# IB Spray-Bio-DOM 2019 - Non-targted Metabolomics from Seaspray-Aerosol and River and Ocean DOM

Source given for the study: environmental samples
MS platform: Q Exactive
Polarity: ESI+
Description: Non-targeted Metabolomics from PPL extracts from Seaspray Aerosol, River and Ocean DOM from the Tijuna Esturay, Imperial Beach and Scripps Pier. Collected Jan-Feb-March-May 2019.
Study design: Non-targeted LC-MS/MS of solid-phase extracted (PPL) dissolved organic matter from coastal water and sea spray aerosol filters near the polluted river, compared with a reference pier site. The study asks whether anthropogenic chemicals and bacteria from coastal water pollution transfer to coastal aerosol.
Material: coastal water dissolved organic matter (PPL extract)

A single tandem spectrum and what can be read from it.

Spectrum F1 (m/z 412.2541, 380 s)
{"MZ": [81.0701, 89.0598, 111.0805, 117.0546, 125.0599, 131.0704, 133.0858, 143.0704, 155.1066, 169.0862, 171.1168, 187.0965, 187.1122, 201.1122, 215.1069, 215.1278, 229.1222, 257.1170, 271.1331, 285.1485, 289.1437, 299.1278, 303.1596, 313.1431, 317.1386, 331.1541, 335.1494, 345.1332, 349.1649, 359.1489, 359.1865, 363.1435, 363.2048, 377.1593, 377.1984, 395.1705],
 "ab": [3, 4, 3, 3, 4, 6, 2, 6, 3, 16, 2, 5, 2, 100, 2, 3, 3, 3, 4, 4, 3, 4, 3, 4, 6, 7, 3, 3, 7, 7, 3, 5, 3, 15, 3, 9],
 "ann": ["", "", "", "", "", "C6H11O3+", "", "C7H11O3+", "", "C9H13O3+", "", "C9H15O4+", "", "C10H17O4+", "", "", "", "", "", "", "", "", "", "", "", "", "", "", "", "", "", "", "", "", "", ""]}
Likely formula C18H34O9 ([M+NH4]+, ion C18H38NO9+). This scan alone may not settle the call. Estimated probability 0.80.
